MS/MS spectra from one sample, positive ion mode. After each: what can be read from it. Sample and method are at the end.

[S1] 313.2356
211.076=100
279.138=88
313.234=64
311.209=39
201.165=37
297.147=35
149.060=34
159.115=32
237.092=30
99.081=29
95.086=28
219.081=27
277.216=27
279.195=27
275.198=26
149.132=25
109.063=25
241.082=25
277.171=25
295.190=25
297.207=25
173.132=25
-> Fragments with one fitting formula: 149.132 C11H17+, 99.081 C6H11O+, 95.086 C7H11+. No confident formula. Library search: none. It comes off at 3.6 min.

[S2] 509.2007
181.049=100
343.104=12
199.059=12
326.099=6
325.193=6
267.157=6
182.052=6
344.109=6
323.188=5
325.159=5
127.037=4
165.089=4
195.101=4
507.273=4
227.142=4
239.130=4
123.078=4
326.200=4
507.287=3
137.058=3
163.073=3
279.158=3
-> Best ion formula, uncertain: C25H33O11+. Confidence 0.59. It comes off at 3.6 min.
Annotated peaks: 181.049 C9H9O4+ | 199.059 C9H11O5+ | 323.188 C18H27O5+ | 325.159 C24H21O+ | 343.104 C15H19O9+

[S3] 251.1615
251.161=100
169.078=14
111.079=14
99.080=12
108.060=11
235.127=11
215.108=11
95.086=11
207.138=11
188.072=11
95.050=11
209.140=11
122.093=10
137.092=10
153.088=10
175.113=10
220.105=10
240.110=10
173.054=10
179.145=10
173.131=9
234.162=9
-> Best ion formula, uncertain: C13H24NaO3+. A better scan would help confirm this. It comes off at 3.6 min.

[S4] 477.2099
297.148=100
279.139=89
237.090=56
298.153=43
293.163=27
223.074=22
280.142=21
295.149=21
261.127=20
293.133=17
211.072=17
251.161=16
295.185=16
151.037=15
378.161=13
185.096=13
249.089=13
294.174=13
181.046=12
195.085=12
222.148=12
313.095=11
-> Likely formula C25H32O9 ([M+H]+, ion C25H33O9+). A better scan would help confirm this. Confidence 0.87. It comes off at 3.6 min.
Annotated peaks: 185.096 C13H13O+ | 237.090 C16H13O2+ | 249.089 C17H13O2+ | 261.127 C19H17O+ | 279.139 C19H19O2+ | 295.149 C23H19+ | 297.148 C19H21O3+

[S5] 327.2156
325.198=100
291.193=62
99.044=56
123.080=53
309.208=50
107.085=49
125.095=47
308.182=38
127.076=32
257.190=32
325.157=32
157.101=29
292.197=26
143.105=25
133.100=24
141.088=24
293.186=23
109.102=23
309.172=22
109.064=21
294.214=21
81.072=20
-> The ion is C18H31O5+. A better scan would help confirm this. It comes off at 3.7 min.

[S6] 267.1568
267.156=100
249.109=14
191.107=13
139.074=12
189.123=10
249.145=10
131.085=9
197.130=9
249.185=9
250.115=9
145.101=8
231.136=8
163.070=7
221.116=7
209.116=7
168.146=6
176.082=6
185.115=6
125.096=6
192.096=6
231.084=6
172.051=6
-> Best ion formula, uncertain: C13H24NaO4+. The call may need more than this one scan. It comes off at 3.7 min.

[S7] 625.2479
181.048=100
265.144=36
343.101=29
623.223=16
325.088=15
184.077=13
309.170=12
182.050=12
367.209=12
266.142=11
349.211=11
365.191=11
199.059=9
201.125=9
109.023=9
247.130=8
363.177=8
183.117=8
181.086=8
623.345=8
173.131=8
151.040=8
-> Best ion formula, uncertain: C30H41O14+. Confidence 0.57. It comes off at 3.7 min.
Annotated peaks: 151.040 C8H7O3+ | 173.131 C13H17+ | 181.048 C9H9O4+ | 181.086 C10H13O3+ | 183.117 C14H15+ | 265.144 C15H21O4+ | 309.170 C17H25O5+ | 325.088 C22H13O3+ | 343.101 C15H19O9+ | 365.191 C27H25O+
Structure candidates for C30H40O14 [M+H]+, most likely first: COc1cc(C(=O)OCC2OC(OC3CC4(C)COC(C)(C3)C4(O)C=CC(C)=CC(=O)O)C(O)C(O)C2O)cc(OC)c1O, p=0.38 | none of these, p=0.62

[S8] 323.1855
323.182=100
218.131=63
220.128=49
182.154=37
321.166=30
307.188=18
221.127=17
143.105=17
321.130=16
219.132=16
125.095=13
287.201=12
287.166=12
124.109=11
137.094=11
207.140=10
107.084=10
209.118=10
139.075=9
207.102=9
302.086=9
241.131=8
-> No confident formula. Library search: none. It comes off at 3.7 min.

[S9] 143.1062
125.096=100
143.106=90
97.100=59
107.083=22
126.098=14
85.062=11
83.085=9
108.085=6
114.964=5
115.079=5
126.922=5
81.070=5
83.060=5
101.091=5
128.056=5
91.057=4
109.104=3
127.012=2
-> The ion is C8H15O2+. A better scan would help confirm this. It comes off at 3.7 min.

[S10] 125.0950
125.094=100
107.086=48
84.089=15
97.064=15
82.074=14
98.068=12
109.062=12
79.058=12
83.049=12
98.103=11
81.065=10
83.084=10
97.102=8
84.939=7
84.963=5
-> Mass differences fit C2H4 to 97.064, C2H2O to 83.084. Fragments with one fitting formula: 107.086 C8H11+, 97.102 C7H13+. No confident formula. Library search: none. It comes off at 3.7 min.

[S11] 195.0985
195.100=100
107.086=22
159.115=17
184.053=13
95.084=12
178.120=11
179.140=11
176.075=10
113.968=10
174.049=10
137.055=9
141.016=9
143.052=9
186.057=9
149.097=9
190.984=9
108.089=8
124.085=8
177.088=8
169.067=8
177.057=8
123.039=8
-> Mass differences fit H2O to 177.088. No confident formula. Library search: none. It comes off at 3.7 min.

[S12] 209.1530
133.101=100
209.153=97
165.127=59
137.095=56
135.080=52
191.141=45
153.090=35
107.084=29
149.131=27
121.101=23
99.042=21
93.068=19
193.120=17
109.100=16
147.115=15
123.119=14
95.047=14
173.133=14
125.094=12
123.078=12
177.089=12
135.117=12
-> Best ion formula, uncertain: C13H21O2+. A better scan would help confirm this. Confidence 0.86. It comes off at 3.8 min.
Annotated peaks: 109.100 C8H13+ | 121.101 C9H13+ loss of C4H8O2 | 133.101 C10H13+ loss of C3H8O2 | 135.080 C9H11O+ loss of C4H10O | 135.117 C10H15+ loss of C3H6O2 | 137.095 C9H13O+ loss of C4H8O | 153.090 C9H13O2+ loss of C4H8 | 165.127 C11H17O+ loss of C2H4O | 173.133 C13H17+ loss of 2 H2O | 209.153 precursor

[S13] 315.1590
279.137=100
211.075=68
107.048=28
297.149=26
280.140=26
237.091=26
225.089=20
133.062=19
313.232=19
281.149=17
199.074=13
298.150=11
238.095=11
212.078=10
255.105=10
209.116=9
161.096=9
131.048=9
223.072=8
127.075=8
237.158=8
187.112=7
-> Likely formula C19H22O4 ([M+H]+, ion C19H23O4+). Confidence 0.79. It comes off at 3.8 min.
Annotated peaks: 107.048 C7H7O+ | 127.075 C7H11O2+ | 131.048 C9H7O+ | 161.096 C11H13O+ | 187.112 C13H15O+ | 209.116 C12H17O3+ | 211.075 C14H11O2+ | 237.091 C16H13O2+ loss of C3H10O2 | 279.137 C19H19O2+ loss of 2 H2O | 297.149 C19H21O3+ loss of H2O
Structure candidates for C19H22O4 [M+H]+, most likely first: Oc1ccc2cc1-c1cc(ccc1O)CCC(O)CC(O)CC2, p=0.08 | Oc1ccc2cc1Oc1ccc(cc1)C(O)CC(O)CCCC2, p=0.04 | C=CCc1cc(-c2cc(CC(O)CO)ccc2OC)ccc1O, p=0.03 | none of these, p=0.85

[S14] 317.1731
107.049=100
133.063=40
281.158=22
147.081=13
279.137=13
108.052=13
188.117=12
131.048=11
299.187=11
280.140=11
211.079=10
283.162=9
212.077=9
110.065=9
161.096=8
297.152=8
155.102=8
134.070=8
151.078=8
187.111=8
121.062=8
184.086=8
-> Best ion formula, uncertain: C17H26NaO4+. Confidence 0.54. It comes off at 3.8 min.
Annotated peaks: 107.049 C7H7O+ | 121.062 C6H10NaO+ | 131.048 C9H7O+ | 133.063 C7H10NaO+ | 147.081 C10H11O+ | 161.096 C11H13O+ | 187.111 C13H15O+

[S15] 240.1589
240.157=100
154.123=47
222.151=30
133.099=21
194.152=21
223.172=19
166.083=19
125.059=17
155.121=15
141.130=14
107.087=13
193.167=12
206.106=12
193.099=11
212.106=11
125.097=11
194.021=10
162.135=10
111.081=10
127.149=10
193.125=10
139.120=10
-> Mass differences fit CH2O2 to 194.152. Fragments with one fitting formula: 154.123 C9H16NO+, 127.149 C9H19+, 125.097 C8H13O+, 111.081 C7H11O+. No confident formula. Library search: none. It comes off at 3.8 min.

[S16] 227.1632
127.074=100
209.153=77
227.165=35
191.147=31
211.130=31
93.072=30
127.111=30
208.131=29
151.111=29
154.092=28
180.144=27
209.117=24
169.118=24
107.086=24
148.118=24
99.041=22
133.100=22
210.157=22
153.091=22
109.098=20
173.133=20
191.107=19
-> The ion is C13H23O3+. A better scan would help confirm this. Much of the strong signal is not assigned to this ion. It comes off at 3.8 min.

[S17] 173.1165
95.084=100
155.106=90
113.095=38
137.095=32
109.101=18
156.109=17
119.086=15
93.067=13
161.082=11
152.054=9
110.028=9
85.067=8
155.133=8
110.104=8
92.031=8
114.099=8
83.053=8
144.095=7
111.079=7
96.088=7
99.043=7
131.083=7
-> The ion is C9H17O3+. A better scan would help confirm this. It comes off at 3.8 min.

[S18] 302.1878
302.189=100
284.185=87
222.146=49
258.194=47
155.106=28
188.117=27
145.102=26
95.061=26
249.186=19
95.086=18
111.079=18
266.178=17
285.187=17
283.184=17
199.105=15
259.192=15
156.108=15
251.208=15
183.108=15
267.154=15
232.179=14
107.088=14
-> Fragments with one fitting formula: 95.086 C7H11+, 95.061 C5H7N2+. No confident formula. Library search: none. It comes off at 3.9 min.

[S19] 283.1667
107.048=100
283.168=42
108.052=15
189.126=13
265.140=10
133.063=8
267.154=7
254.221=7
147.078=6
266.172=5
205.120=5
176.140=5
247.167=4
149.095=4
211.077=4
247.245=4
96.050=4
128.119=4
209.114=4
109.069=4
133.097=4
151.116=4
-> Best ion formula, uncertain: C17H24NaO2+. A better scan would help confirm this. Confidence 0.67. It comes off at 3.9 min.
Annotated peaks: 107.048 C7H7O+ | 133.063 C7H10NaO+ | 147.078 C8H12NaO+ | 149.095 C10H13O+ | 189.126 C13H17O+ loss of C4H7NaO | 205.120 C11H18NaO2+ loss of C6H6 | 283.168 precursor

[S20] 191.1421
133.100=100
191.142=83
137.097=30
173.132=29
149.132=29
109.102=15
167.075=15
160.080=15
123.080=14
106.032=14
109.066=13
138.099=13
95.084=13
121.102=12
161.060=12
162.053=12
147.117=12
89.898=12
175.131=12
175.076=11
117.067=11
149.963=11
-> Best ion formula, uncertain: C13H19O+. A better scan would help confirm this. Confidence 0.81. It comes off at 3.9 min.
Annotated peaks: 109.102 C8H13+ loss of C5H6O | 121.102 C9H13+ loss of C4H6O | 123.080 C8H11O+ loss of C5H8 | 133.100 C10H13+ loss of C3H6O | 137.097 C9H13O+ loss of C4H6 | 147.117 C11H15+ loss of C2H4O | 149.132 C11H17+ loss of C2H2O | 173.132 C13H17+ loss of H2O | 191.142 precursor

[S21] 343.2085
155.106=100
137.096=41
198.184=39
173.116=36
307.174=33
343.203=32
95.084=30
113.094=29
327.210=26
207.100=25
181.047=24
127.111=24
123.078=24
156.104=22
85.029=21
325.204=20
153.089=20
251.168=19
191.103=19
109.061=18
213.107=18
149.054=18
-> Fragments with one fitting formula: 85.029 C4H5O2+. No confident formula. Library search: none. It comes off at 3.9 min.

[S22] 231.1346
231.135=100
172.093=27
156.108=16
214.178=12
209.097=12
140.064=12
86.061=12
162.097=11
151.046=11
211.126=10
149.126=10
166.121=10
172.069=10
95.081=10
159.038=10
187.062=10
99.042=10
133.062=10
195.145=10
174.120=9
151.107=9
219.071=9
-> Best ion formula, uncertain: C13H20NaO2+. This ion alone may not settle the call. Much of the strong signal is not assigned to this ion. It comes off at 3.9 min.

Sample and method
Listed for the study as a whole: Homo sapiens, environmental samples
Instrument: maXis
Preparation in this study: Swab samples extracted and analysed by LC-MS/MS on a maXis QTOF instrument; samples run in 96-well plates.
Material: house floor surface
Project: Amazon skin and environmental samples
